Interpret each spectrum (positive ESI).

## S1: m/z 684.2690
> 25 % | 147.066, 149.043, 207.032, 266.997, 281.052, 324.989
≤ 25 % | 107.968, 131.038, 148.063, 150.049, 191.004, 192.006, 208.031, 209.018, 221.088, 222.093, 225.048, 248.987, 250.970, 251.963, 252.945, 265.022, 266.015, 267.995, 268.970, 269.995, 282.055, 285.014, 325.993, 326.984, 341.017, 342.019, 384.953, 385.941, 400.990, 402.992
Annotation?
Reads as siloxane background ion. RT = 8.5 min

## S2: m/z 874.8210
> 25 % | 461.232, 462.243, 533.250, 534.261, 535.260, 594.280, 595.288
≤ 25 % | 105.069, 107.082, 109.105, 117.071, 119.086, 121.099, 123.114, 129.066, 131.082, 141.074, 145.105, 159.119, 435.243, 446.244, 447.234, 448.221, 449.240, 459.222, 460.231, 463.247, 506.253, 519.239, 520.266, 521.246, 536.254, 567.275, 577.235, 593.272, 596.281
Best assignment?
Tentative composition C56H108NO5+. Some main peaks are unassigned, so the spectrum may be mixed. RT = 7.1 min

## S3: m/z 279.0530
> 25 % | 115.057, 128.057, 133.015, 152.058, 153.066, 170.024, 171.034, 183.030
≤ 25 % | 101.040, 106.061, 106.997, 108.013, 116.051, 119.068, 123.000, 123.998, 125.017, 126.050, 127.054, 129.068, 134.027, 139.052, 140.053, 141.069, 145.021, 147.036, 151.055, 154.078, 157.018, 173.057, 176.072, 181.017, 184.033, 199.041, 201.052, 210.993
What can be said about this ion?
Fragments: 157.018 C6H6ClN2O+, 153.066 C7H9N2O2+, 151.055 C12H7+, 133.015 C4H6ClN2O+, 129.068 C10H9+, 127.054 C10H7+. Tentative composition C13H12ClN2O3+. RT = 7.0 min

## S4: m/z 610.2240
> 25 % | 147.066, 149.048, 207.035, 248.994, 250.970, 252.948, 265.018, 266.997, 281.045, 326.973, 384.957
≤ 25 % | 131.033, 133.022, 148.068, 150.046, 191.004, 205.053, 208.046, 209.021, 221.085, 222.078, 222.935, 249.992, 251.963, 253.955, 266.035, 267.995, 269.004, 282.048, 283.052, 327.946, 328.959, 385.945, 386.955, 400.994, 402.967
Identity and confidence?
Reads as siloxane background ion. This scan alone may not settle the call. RT = 7.3 min

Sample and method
Organism or sample type: Gambierdiscus balechii
Study design: Three Gambierdiscus strains from the Philippines were compared for secondary metabolite diversity and 44-methylgambierone production using untargeted UPLC-MS/MS and molecular networking. The design compares two species and strains, with culture replicates injected in DDA mode.
Sample: material: dinoflagellate cell extract; strain: Gtox112513; method: DDA UPLC-HRMS/MS
Project: Global mass spectrometric analysis reveals chemical diversity of secondary metabolites and 44-methylgambierone production in Philippine Gambierdiscus strains
